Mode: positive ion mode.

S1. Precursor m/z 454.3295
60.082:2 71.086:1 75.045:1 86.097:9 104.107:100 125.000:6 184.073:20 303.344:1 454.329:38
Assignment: Probably LPC O-14:0, C22H48NO6P, as [M+H]+. Eluted at 672 s.

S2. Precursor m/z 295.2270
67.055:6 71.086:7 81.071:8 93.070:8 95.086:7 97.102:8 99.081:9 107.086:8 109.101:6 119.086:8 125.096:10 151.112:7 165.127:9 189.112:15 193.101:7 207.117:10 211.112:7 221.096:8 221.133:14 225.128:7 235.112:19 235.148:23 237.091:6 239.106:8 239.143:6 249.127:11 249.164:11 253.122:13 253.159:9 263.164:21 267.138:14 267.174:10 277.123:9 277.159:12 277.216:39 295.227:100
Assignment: Precursor loses H2O to 277.216. The ion is C18H31O3+. Eluted at 663 s.

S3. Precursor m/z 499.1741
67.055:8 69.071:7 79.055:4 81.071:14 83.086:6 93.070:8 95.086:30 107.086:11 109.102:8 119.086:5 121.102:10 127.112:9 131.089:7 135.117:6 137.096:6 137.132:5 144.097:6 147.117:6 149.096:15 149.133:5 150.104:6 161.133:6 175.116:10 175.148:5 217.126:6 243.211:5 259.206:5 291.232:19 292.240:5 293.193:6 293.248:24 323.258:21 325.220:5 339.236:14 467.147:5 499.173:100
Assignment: Fragments with one fitting formula: 149.096 C10H13O+, 121.102 C9H13+, 107.086 C8H11+, 95.086 C7H11+, 81.071 C6H9+. No confident formula. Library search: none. Eluted at 671 s.

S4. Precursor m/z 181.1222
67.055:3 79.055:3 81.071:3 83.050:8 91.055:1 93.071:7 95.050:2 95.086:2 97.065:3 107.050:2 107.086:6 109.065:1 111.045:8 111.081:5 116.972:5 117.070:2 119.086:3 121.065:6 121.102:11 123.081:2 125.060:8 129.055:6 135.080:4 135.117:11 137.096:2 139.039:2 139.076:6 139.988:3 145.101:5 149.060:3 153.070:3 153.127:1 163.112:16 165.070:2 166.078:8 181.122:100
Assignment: Precursor loses H2O to 163.112, CH2O2 to 135.117, C4H8 to 125.060, C2H4O2 to 121.102. Likely formula C11H16O2 ([M+H]+, ion C11H17O2+). Eluted at 639 s.
Ranked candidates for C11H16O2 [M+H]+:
12% Dihydroactinidiolide, CC1(C)CCCC2(C)OC(=O)C=C12
88% other

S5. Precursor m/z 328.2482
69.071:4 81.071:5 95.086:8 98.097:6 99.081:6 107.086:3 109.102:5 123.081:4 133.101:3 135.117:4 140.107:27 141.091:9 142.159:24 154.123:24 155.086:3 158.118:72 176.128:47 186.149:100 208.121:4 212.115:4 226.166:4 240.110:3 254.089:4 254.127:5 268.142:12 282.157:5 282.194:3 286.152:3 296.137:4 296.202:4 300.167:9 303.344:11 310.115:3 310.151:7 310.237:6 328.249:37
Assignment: Likely CC(C)CC1NC(=O)CCCCCCCC(C)OC(=O)CC1O or a close isomer (C18H33NO4, [M+H]+). Eluted at 629 s.

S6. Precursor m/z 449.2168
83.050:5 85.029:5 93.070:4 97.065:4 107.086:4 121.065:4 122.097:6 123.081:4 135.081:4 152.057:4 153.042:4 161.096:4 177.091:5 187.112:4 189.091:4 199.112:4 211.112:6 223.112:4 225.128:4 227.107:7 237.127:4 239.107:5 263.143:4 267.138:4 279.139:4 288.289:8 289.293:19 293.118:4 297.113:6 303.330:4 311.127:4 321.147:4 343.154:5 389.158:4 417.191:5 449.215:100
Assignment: Precursor loses CH4O to 417.191. Fragments with one fitting formula: 123.081 C8H11O+, 122.097 C8H12N+, 107.086 C8H11+, 85.029 C4H5O2+, 83.050 C5H7O+. No confident formula. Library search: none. Eluted at 626 s.

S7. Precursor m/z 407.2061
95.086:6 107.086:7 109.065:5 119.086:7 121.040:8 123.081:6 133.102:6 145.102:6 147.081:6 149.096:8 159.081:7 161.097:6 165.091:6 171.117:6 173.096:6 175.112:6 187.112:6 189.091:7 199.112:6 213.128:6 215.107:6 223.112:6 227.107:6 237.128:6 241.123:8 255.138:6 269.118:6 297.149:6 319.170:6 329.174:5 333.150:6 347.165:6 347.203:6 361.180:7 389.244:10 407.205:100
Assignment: Likely formula C22H30O7 ([M+H]+, ion C22H31O7+). A better scan would help confirm this. Eluted at 652 s.

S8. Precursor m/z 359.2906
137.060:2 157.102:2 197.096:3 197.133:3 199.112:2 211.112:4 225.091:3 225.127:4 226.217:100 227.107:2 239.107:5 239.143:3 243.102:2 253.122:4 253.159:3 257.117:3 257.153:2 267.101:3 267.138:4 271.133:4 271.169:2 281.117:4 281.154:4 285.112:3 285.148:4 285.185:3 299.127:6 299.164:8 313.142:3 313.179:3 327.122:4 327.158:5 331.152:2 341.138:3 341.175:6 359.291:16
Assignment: Likely formula C19H38N2O4 ([M+H]+, ion C19H39N2O4+). Eluted at 631 s.
Ranked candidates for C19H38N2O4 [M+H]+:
15% CCCCCCCCCCCC(=O)NCCN(CCO)CCC(=O)O
3% CCCCCCCCCCCC(=O)NCCN(CCO)C(C)C(=O)O
82% other

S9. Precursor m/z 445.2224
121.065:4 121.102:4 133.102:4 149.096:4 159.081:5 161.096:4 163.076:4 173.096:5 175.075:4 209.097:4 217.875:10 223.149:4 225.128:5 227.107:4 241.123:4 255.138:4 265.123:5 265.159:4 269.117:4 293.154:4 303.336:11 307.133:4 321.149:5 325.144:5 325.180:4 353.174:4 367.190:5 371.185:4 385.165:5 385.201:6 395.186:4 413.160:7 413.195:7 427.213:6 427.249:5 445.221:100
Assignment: Precursor loses H2O to 427.213, C6H12O6 to 265.159. Ion formula probably C25H33O7+. Eluted at 655 s.

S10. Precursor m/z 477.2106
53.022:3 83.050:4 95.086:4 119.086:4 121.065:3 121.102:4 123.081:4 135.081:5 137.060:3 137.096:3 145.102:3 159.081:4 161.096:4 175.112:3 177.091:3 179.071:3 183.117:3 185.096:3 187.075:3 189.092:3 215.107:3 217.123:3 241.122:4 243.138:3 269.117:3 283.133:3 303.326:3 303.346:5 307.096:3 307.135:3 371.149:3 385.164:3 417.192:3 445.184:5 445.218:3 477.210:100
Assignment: Ion formula probably C25H33O9+. A better scan would help confirm this. Eluted at 637 s.

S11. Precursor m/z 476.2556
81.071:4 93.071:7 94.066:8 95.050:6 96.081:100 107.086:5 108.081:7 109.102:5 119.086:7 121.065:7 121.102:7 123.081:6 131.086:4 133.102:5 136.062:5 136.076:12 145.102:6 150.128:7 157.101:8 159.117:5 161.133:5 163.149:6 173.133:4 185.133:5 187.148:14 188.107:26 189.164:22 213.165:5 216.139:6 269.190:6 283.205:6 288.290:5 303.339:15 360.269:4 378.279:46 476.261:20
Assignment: Precursor loses H3PO4 to 378.279. Fragments with one fitting formula: 157.101 C12H13+, 136.076 C8H10NO+, 121.102 C9H13+, 96.081 C6H10N+, 94.066 C6H8N+. Ranked ion formulas (unconfirmed): C26H39NO5P+ (91% of fragment height). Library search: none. Eluted at 650 s.

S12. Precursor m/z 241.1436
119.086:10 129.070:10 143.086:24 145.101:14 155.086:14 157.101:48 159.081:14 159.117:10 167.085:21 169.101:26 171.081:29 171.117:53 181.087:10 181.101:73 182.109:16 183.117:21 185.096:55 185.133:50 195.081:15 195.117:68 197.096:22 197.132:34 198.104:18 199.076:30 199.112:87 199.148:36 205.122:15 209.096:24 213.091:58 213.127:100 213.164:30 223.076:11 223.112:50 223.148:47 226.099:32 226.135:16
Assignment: Precursor loses 2 H2O to 205.122. Ion formula probably C13H21O4+. This spectrum alone may not be enough to confirm it. Eluted at 672 s.

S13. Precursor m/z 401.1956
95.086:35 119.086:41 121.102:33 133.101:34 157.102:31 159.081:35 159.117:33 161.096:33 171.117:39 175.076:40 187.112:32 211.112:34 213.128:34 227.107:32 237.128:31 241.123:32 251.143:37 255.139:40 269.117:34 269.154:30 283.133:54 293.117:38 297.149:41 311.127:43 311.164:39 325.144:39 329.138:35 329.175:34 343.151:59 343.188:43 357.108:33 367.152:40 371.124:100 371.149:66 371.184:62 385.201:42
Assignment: Precursor loses C5H8O4 to 269.154, C6H10O4 to 255.139. Ion formula probably C23H29O6+. Eluted at 668 s.

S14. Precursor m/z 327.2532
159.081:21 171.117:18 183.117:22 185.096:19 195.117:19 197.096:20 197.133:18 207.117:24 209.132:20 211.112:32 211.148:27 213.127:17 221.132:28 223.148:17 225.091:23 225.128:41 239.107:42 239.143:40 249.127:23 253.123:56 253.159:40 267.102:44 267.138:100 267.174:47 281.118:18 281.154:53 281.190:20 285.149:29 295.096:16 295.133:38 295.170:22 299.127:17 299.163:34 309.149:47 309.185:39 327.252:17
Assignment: Ion formula probably C19H35O4+. This ion alone may not settle the call. Eluted at 660 s.

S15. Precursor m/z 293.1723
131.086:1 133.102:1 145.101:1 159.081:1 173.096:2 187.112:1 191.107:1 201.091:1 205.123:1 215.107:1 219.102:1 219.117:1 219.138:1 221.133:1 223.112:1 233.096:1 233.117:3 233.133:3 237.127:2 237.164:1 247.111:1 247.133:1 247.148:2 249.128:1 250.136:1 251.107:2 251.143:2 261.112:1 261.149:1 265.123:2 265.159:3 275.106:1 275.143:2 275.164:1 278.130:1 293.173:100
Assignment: Ion formula probably C15H26NaO4+. This spectrum alone may not be enough to confirm it. Eluted at 645 s.

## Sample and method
Listed for the study as a whole: Synechococcus, environmental samples
Instrument: Orbitrap QExactive HF
Preparation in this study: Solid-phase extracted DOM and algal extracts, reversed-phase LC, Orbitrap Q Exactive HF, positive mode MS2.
Sample: material: mixture of algal extract and marine DOM
Study: DOM Interlab-LCMS 2021 - lab15
MassIVE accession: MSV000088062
